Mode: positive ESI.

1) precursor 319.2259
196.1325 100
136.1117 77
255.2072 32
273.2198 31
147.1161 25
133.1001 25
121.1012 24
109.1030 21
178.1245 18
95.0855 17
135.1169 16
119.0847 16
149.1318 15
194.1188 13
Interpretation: C20H31O3+; most likely C20H30O3 as [M+H]+. No structure assigned. Some main peaks are unassigned, so the spectrum may be mixed. Retention 276 s.

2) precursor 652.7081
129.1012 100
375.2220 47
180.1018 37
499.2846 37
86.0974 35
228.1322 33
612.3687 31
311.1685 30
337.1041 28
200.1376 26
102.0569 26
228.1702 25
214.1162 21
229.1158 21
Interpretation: Unassigned. Retention 279 s.

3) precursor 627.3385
502.2536 100 C26H36N3O7+
377.1694 94 C19H25N2O6+
466.2304 48
180.1012 42 C10H14NO2+
484.2425 36 C26H34N3O6+
503.2565 32
624.0351 31
591.3177 23 C33H43N4O6+ (loss of 2 H2O)
486.2564 22 C26H36N3O6+
343.1612 22 C14H23N4O6+
378.1709 19
468.2497 18
609.3263 18 C33H45N4O7+ (loss of H2O)
126.0917 17 C7H12NO+
Interpretation: C33H47N4O8+; most likely C33H46N4O8 as [M+H]+. No structure assigned. Likely class: Tetrapyrroles and derivatives. Estimated probability 0.76. Retention 280 s.

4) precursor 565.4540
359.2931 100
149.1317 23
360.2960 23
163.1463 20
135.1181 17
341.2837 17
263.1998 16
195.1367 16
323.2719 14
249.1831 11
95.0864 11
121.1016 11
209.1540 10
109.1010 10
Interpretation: Small ions: 149.1317 C11H17+, 121.1016 C9H13+, 109.1010 C8H13+. Retention 417 s.

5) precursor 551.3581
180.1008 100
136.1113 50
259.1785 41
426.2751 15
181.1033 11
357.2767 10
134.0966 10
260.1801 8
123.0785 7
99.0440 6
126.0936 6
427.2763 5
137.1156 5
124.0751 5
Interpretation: Small ions: 136.1113 C9H14N+, 134.0966 C9H12N+, 99.0440 C5H7O2+. Retention 358 s.

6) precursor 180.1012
120.0808 100 C8H10N+ (loss of C2H4O2)
121.0881 90 C8H11N+•
106.0662 18
134.0958 17 C9H12N+ (loss of CH2O2)
180.1007 13 C10H14NO2+ (precursor)
123.0806 13 C8H11O+ (loss of C2H3NO)
110.0998 13
107.0714 12
138.0896 12
122.0947 9
118.0650 8 C8H8N+ (loss of C2H6O2)
79.0560 6
Interpretation: C10H14NO2+; most likely C10H13NO2 as [M+H]+. No structure assigned. Likely class: Pyridines and derivatives. Estimated probability 0.79. Retention 324 s.

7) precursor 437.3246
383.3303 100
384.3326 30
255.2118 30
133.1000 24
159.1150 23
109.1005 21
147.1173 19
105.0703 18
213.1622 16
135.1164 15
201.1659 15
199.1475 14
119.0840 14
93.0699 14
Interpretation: Best ion formula, uncertain: C26H45O5+. Some main peaks are unassigned, so the spectrum may be mixed. Retention 375 s.

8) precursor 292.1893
123.0435 100 C7H7O2+
242.2464 23
290.2656 12
243.2488 12
88.0778 9
168.1011 8 C9H14NO2+
108.0800 7 C7H10N+
135.1155 7 C10H15+
97.0649 6 C6H9O+
123.0786 6
169.0879 5
139.1124 5 C9H15O+
124.0442 5
118.0850 5 C5H12NO2+
Interpretation: Best ion formula, uncertain: C17H26NO3+. Estimated probability 0.90. Retention 317 s.

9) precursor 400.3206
149.1311 100
135.1162 87 C10H15+
163.1466 66
359.2935 66 C24H39O2+ (loss of C2H3N)
95.0859 58 C7H11+
121.1015 56 C9H13+
109.1019 55 C8H13+
323.2715 52 C24H35+ (loss of C2H7NO2)
107.0861 51 C8H11+
147.1165 46 C11H15+
123.1175 43 C9H15+
161.1322 42 C12H17+
187.1485 37 C14H19+
81.0720 34
Interpretation: The ion is C26H42NO2+. Likely class: Steroids and steroid derivatives. Estimated probability 0.97. Retention 419 s.

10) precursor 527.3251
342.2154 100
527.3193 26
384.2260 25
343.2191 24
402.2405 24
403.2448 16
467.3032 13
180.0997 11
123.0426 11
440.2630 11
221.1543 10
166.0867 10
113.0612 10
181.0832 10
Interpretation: Losses from the precursor: C2H4O2 to 467.3032. Small ions: 166.0867 C9H12NO2+. Retention 301 s.

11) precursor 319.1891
165.0898 100 C10H13O2+
203.1066 31 C13H15O2+
149.0968 20
177.0895 17 C11H13O2+
95.0880 13
191.1074 12
189.0902 12 C12H13O2+
283.1698 11 C19H23O2+ (loss of 2 H2O)
145.0994 10
119.0854 9 C9H11+
135.0816 9
121.1000 9 C9H13+
166.0937 8
123.0796 8 C8H11O+
Interpretation: C19H27O4+; most likely C19H26O4 as [M+H]+. No structure assigned. Estimated probability 0.81. Retention 313 s.
Structure candidates for C19H26O4 [M+H]+, most likely first: Cc1c(C)c2c(c(C)c1O)C=CC(C)(CCCC(C)C(=O)O)O2 (in silico) 0.12; not listed 0.88

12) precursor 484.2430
359.1598 100 C19H23N2O5+
180.1010 31 C10H14NO2+
331.1636 19 C18H23N2O4+
381.3324 15
360.1607 15
481.3037 10
166.0856 10 C9H12NO2+
152.0700 9 C8H10NO2+
332.1700 8
271.1427 7 C16H19N2O2+
383.3402 6
341.1492 6 C19H21N2O4+
358.1516 6
468.3568 5
Interpretation: Best ion formula, uncertain: C26H34N3O6+. Estimated probability 0.66. Retention 269 s.

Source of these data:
Sample origin: Homo sapiens
MS platform: maXis
Preparation in this study: Fecal extracts analysed by C18 reversed-phase UHPLC with positive-mode LC-MS/MS on a Bruker maXis Impact.
Time: baseline
Treatment: baseline before ketone supplementation
Method: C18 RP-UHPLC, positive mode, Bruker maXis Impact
Material: feces
Project: OSU - STAK - Human Fecal Samples - Ketone Supplementation
